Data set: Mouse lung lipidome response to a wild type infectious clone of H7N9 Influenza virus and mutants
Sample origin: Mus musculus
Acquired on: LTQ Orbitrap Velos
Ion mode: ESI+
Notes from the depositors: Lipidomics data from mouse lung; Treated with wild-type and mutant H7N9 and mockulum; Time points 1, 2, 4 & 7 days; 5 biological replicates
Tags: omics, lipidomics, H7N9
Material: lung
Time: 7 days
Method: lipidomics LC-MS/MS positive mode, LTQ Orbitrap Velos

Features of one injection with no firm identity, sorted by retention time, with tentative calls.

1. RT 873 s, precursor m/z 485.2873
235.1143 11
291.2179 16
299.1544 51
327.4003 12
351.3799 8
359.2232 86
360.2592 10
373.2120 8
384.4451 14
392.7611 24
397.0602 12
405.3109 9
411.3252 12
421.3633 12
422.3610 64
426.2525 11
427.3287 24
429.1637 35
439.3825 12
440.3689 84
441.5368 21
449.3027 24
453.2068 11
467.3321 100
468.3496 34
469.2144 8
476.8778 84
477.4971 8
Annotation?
Tentative composition C27H42NaO6+. A better scan would help confirm this. Much of the strong signal is not assigned to this ion.

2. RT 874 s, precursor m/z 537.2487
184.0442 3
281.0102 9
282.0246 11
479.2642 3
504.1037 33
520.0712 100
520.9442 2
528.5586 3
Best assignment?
Reads as siloxane background ion. A better scan would help confirm this. Estimated probability 0.93.

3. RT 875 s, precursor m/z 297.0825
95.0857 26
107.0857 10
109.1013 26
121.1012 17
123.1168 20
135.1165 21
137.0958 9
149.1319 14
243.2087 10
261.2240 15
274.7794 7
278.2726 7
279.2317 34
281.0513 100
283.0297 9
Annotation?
Reads as siloxane background ion. Estimated probability 0.95.

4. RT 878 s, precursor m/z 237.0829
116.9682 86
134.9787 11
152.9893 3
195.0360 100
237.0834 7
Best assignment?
Probably not a sample metabolite as such: calcium adduct ion, CaC8H21O3S+. Estimated probability 0.93.

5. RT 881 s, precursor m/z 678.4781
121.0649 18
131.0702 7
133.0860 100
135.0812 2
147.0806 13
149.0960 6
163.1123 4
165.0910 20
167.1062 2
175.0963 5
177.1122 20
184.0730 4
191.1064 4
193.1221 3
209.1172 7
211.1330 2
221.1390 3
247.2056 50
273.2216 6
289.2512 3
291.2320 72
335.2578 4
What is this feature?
Tentatively CCCCCCCCCc1ccc(OCCOCCOCCOCCOCCOCCOCCOCCOCCOCCO)cc1 or a related isomer (C35H64O11, [M+NH4]+). Likely class: Phenol ethers. Estimated probability 0.53.
Fragment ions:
291.2320: C19H31O2+
273.2216: C19H29O+
247.2056: C17H27O+
209.1172: C12H17O3+
191.1064: C12H15O2+
177.1122: C8H17O4+
175.0963: C8H15O4+
165.0910: C10H13O2+
149.0960: C10H13O+
147.0806: C10H11O+
133.0860: C6H13O3+
131.0702: C6H11O3+
121.0649: C8H9O+
Structure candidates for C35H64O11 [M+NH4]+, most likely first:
18% CCCCCCCCCc1ccc(OCCOCCOCCOCCOCCOCCOCCOCCOCCOCCO)cc1
6% CC(C)CC(C)CC(C)c1ccc(OCCOCCOCCOCCOCCOCCOCCOCCOCCOCCO)cc1
6% CCC(C)CCC(CC)c1ccc(OCCOCCOCCOCCOCCOCCOCCOCCOCCOCCO)cc1
4% CCCCCCC(C)(C)c1ccc(OCCOCCOCCOCCOCCOCCOCCOCCOCCOCCO)cc1
3% CC(C)CCCCCCc1ccc(OCCOCCOCCOCCOCCOCCOCCOCCOCCOCCO)cc1
63% something else

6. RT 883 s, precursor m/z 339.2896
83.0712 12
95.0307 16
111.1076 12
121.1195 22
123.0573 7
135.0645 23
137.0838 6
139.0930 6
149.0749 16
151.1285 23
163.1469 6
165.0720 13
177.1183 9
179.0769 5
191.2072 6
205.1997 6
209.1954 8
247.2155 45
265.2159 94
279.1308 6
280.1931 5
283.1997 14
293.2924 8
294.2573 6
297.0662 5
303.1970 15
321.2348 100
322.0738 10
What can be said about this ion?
Composition C21H39O3+; not identified further. A better scan would help confirm this. Much of the strong signal is not assigned to this ion.

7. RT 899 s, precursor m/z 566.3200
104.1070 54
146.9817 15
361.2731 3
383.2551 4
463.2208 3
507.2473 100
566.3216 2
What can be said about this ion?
Likely the lipid LPC 20:4 (C28H50NO7P, [M+Na]+). Estimated probability 0.89.
Fragment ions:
566.3216: precursor
507.2473: C25H41NaO7P+ (loss of C3H9N)
146.9817: C2H5NaO4P+
104.1070: C5H14NO+

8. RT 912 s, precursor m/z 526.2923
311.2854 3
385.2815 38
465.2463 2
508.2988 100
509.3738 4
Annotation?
Composition C27H45NO7P+; not identified further. A better scan would help confirm this. Much of the strong signal is not assigned to this ion.

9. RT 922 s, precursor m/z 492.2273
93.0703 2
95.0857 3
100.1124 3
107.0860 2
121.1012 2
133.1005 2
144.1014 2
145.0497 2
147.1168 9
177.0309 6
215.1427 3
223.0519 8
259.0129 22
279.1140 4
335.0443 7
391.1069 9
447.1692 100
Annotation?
Neutral losses: C2H7N to 447.1692. Fragments with one fitting formula: 147.1168 C11H15+.

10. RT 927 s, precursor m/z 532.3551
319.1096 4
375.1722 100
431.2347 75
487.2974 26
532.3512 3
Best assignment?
Tentative formulas, best first: C31H51NO4P+, score 0.18. Neutral losses: C2H7N to 487.2974.

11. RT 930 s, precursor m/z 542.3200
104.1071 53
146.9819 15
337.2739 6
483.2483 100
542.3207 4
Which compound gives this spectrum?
Likely formula C26H50NO7P ([M+Na]+, ion C26H50NNaO7P+). Likely class: Glycerophospholipids. Estimated probability 0.97.
Fragment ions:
542.3207: precursor
483.2483: C23H41NaO7P+ (loss of C3H9N)
337.2739: C21H37O3+
146.9819: C2H5NaO4P+
104.1071: C5H14NO+

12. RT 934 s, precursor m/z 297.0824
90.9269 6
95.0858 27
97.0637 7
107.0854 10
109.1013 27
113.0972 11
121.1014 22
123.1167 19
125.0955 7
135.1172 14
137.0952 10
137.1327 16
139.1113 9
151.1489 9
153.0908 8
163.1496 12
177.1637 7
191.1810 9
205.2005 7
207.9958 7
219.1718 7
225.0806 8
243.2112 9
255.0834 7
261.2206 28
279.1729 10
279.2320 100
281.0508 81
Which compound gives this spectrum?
Reads as siloxane background ion. A better scan would help confirm this. Estimated probability 0.93.

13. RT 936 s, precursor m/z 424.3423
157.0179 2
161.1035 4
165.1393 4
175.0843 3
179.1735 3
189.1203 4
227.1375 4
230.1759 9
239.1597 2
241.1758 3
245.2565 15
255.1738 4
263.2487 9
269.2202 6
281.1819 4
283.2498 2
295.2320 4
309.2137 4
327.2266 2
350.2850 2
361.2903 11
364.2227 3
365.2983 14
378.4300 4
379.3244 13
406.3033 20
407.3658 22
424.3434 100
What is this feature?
Fragments with one fitting formula: 165.1393 C10H17N2+.

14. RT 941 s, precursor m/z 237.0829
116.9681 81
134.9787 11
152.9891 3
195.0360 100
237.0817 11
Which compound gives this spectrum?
Probably not a sample metabolite as such: calcium adduct ion, CaC8H21O3S+. Estimated probability 0.93.

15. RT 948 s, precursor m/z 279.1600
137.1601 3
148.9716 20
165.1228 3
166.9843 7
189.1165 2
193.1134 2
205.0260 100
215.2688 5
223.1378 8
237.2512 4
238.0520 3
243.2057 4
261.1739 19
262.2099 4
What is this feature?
Composition C16H23O4+; not identified further. A better scan would help confirm this. Much of the strong signal is not assigned to this ion.

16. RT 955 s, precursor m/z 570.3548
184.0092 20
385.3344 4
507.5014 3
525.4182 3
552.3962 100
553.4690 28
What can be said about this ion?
Tentative composition C30H53NO7P+. A better scan would help confirm this. Much of the strong signal is not assigned to this ion.

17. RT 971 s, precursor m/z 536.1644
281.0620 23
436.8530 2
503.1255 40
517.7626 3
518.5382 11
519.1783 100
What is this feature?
Reads as siloxane background ion. A better scan would help confirm this. Estimated probability 0.93.

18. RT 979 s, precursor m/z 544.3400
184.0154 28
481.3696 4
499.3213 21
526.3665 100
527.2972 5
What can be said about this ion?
Composition C28H51NO7P+; not identified further. A better scan would help confirm this. Much of the strong signal is not assigned to this ion.

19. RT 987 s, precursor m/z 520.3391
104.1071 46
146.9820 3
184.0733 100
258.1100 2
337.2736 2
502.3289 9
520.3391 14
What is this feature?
Likely formula C26H50NO7P ([M+H]+, ion C26H51NO7P+). Likely class: Glycerophospholipids. Estimated probability 0.97.
Fragment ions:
520.3391: precursor
502.3289: C26H49NO6P+ (loss of H2O)
184.0733: C5H15NO4P+
104.1071: C5H14NO+
